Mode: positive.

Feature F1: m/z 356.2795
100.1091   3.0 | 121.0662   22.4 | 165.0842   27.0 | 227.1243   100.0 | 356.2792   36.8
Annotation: Composition C20H38NO4+; not identified further. A better scan would help confirm this. Retention 305 s.

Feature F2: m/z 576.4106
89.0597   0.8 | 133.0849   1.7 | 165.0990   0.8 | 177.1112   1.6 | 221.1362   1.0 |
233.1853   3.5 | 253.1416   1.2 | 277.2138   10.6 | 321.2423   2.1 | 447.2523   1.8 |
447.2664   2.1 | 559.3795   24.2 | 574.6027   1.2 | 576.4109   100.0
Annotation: Tentative composition C30H58NO9+. The call may need more than this one scan. Retention 306 s.

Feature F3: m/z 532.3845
89.0614   1.7 | 277.2112   5.5 | 329.2086   9.8 | 403.2320   8.5 = C20H35O8+ | 515.3567   30.8 = C28H51O8+ (loss of NH3) |
515.4150   19.8 | 532.3873   100.0 = precursor
Annotation: [M+NH4]+ of C28H50O8, probably CC(C)(C)CC(C)(C)c1ccc(OCCOCCOCCOCCOCCOCCOCCO)cc1. Retention 451 s.
Possible structures for C28H50O8 [M+NH4]+ (probability): CC(C)(C)CC(C)(C)c1ccc(OCCOCCOCCOCCOCCOCCOCCO)cc1: 0.73; other: 0.27

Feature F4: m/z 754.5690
88.1142   3.9 | 184.0733   41.7 = C5H15NO4P+ | 363.2926   100.0 = C26H37N+•
Annotation: Composition C43H81NO7P+; not identified further. Class: Glycerophospholipids. A better scan would help confirm this. Retention 454 s.

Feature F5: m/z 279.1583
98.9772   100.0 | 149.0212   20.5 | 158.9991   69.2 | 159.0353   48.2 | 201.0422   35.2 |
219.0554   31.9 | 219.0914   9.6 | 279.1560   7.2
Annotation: Likely calcium adduct ion: CaC10H27N2O4+. Retention 470 s.

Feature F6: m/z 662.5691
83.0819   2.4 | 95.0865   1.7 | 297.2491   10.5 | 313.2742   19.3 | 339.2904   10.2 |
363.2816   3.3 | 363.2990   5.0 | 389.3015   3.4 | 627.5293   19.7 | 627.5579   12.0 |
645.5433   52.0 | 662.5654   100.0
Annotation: Neutral losses: NH3 to 645.5433. Tentative formulas, best first: C39H77NNaO5+ (score 0.13, explains 81%). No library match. Retention 472 s.

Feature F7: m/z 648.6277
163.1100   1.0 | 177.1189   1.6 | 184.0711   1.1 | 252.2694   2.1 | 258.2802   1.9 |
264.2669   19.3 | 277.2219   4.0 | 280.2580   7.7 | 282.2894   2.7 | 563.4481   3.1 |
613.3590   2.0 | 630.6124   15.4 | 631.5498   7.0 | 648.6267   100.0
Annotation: Composition C42H82NO3+; not identified further. Retention 492 s.

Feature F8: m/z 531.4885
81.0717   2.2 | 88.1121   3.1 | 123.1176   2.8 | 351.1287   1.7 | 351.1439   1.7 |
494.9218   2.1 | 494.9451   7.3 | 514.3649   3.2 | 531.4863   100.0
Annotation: By mass alone: 123.1176 C9H15+, 88.1121 C5H14N+. No confident formula. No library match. Retention 566 s.

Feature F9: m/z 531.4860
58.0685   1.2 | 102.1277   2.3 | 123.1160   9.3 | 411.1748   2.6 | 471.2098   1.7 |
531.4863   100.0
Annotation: By mass alone: 102.1277 C6H16N+. Tentative formulas, best first: C34H63N2O2+ (score 0.16, explains 54%). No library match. Retention 592 s.

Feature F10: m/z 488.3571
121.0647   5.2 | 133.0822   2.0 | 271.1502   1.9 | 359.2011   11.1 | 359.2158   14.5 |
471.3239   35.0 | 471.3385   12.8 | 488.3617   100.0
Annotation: Composition C26H50NO7+; not identified further. A better scan would help confirm this. Retention 1077 s.

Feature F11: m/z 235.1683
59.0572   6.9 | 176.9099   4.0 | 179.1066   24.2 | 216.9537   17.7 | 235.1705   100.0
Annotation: C15H23O2+; most likely C15H22O2 as [M+H]+. No structure assigned. Retention 1087 s.

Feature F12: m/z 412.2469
83.0851   8.6 = C6H11+ | 100.1118   68.1 = C6H14N+ | 227.1264   7.1 | 274.9155   7.8 | 283.1874   3.9 |
412.2482   100.0 = precursor
Annotation: Tentative composition C25H34NO4+. A better scan would help confirm this. Retention 1099 s.

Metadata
Run type: pooled QC
Method: positive mode
Project: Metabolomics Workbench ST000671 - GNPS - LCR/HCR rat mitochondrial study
